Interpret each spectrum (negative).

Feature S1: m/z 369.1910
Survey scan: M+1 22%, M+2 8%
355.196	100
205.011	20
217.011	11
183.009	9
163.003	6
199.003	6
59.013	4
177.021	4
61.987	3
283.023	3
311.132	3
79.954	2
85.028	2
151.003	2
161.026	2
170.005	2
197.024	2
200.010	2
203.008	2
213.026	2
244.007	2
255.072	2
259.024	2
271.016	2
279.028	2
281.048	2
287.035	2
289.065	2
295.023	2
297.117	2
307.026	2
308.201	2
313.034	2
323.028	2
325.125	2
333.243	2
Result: Ranked ion formulas (unconfirmed): C20H25N4O3- 0.23. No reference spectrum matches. Elutes at 31 s.

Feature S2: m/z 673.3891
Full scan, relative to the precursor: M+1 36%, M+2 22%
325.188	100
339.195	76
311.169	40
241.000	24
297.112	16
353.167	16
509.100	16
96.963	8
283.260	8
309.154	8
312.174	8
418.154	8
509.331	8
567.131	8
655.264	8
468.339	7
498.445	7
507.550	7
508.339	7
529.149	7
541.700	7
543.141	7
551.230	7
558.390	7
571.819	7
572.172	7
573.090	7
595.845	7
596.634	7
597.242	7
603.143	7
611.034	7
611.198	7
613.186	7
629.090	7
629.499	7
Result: Ranked ion formulas (unconfirmed): C31H63O11P2- 0.26; C38H58O8P- 0.24. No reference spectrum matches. Elutes at 26 s.

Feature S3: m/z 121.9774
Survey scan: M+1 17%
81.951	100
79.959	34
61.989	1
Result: Reads as inorganic or metal-containing ion. Confidence 0.80. Elutes at 28 s.

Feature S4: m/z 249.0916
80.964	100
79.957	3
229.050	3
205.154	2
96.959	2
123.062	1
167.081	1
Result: Ranked ion formulas (unconfirmed): C9H17N2O4S- 0.29. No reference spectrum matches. The spectrum may be mixed. Elutes at 26 s.

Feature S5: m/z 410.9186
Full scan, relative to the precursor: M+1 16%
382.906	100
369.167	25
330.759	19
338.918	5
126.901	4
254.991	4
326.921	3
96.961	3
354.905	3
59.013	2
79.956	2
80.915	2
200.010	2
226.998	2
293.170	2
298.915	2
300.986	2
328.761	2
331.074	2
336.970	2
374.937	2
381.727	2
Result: Reads as inorganic or metal-containing ion. Confidence 0.80. Elutes at 22 s.

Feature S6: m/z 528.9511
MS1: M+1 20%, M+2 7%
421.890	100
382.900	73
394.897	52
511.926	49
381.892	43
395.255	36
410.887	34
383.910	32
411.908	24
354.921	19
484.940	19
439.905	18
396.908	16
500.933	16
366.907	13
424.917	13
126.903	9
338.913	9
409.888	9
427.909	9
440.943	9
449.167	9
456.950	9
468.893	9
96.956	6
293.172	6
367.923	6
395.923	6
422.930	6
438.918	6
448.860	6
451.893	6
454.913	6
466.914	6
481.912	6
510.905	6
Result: Reads as inorganic or metal-containing ion. This scan alone may not settle the call. Confidence 0.78. Elutes at 23 s.

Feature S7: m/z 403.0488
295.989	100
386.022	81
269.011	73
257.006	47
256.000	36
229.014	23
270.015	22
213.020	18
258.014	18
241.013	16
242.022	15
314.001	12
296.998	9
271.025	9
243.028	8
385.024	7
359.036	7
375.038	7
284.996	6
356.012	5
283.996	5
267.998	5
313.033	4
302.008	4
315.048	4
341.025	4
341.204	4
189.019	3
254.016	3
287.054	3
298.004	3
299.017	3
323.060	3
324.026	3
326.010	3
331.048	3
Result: No formula scored well. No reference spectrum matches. Elutes at 24 s.

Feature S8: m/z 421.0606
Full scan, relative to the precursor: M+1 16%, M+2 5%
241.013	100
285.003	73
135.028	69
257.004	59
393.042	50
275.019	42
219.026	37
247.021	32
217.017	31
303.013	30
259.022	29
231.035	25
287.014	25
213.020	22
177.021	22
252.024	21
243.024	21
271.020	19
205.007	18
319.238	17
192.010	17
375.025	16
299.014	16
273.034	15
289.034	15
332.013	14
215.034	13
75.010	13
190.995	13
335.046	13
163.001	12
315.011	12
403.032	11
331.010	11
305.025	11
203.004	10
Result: Precursor loses C2H6O to 375.025. Low-mass fragments fit 75.010 C2H3O3-. No formula scored well. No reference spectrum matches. Elutes at 29 s.

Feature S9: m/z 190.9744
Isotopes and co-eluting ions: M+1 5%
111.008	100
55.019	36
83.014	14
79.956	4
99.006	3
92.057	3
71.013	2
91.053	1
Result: Tentative composition C6H4ClO5-. Confidence 0.69. Elutes at 30 s.
Annotated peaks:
  m/z 55.019 C3H3O- loss of C3HClO4
  m/z 83.014 C4H3O2- loss of C2HClO3
  m/z 111.008 C5H3O3- loss of CHClO2
Possible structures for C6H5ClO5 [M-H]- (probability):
  2-(2-chloroacetyl)-3,4-dihydroxy-2H-furan-5-one, O=C1OC(C(=O)CCl)C(O)=C1O (0.06)
  2-chloro-5-oxohex-3-enedioic acid, O=C(O)C(=O)C=CC(Cl)C(=O)O (0.05)
  2-chloro-3-hydroxyhexa-2,4-dienedioic acid, O=C(O)C=CC(O)=C(Cl)C(=O)O (0.04)
  something else (0.85)

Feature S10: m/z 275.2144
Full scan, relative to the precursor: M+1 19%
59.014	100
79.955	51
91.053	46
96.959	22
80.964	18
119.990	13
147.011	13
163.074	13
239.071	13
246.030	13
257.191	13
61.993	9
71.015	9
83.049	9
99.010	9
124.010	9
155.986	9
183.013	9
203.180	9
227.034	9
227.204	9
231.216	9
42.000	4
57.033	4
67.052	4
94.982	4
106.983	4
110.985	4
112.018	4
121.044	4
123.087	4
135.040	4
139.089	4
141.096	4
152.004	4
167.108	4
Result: Low-mass fragments fit 71.015 C3H3O2-, 59.014 C2H3O2-. No formula scored well. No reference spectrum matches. Elutes at 30 s.

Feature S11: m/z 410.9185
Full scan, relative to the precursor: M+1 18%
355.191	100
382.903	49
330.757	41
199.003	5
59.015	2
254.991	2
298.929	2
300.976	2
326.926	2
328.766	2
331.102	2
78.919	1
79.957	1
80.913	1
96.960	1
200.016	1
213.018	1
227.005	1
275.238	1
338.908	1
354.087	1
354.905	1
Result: Reads as inorganic or metal-containing ion. This scan alone may not settle the call. Confidence 0.78. Elutes at 22 s.

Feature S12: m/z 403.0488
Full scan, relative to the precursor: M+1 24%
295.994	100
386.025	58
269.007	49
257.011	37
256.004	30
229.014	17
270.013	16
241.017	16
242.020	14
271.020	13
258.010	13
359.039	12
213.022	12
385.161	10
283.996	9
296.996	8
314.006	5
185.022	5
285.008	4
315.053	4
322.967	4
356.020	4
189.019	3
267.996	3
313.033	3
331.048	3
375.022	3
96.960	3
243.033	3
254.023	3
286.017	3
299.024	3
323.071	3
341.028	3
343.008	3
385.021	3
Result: Precursor loses NH3 to 386.025. Ranked ion formulas (unconfirmed): C9H16N4O12P- 0.13. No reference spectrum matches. Elutes at 24 s.

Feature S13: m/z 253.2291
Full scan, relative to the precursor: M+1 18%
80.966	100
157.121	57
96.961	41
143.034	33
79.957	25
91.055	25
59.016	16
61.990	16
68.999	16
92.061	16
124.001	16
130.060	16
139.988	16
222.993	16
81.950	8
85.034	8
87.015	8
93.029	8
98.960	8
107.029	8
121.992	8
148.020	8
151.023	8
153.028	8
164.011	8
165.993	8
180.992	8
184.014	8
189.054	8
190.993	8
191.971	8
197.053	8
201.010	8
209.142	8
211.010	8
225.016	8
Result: No formula scored well. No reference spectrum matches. Elutes at 30 s.

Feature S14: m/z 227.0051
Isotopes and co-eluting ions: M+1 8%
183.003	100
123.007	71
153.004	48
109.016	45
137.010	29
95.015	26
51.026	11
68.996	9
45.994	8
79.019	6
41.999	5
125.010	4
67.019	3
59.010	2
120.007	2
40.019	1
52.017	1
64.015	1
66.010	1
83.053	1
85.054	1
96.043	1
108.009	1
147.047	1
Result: Tentative composition C6H3N4O6-. Elutes at 22 s.

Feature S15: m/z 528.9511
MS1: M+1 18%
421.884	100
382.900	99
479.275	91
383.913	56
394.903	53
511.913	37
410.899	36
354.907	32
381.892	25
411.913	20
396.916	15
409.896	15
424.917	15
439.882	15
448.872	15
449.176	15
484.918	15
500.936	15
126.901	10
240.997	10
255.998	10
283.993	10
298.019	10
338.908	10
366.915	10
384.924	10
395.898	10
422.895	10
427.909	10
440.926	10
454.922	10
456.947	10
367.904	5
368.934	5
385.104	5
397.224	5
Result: Reads as inorganic or metal-containing ion. This scan alone may not settle the call. Confidence 0.78. Elutes at 24 s.

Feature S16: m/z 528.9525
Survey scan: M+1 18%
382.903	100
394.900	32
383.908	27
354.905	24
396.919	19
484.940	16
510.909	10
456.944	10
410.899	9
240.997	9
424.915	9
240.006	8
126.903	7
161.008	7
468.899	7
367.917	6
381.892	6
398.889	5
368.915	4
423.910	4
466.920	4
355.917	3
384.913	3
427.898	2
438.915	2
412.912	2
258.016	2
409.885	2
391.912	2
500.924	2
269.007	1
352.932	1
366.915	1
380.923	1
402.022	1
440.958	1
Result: Reads as inorganic or metal-containing ion. Confidence 0.80. Elutes at 29 s.

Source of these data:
Organism or sample type: Haliotis discus hannai
Instrument: ABI Sciex 5600 TripleTOF
Preparation in this study: Hepatopancreas of three pooled abalones ground in liquid nitrogen, extracted with methanol:acetonitrile:water 2:2:1, dried and reconstituted; HILIC UHPLC (BEH Amide) on TripleTOF 6600, positive and negative mode.
Study design: Juvenile Pacific abalone were acclimated at 10 °C or 30 °C for 62 days, then exposed to acute 31 °C heat stress. Hepatopancreas metabolomes were compared before and after heat exposure to study metabolic adaptation to heat.
Sample: acclimation: 30 °C for 62 days; method: negative ion mode, HILIC; treatment: 31 °C acute heat for 3 hours; material: hepatopancreas
Title: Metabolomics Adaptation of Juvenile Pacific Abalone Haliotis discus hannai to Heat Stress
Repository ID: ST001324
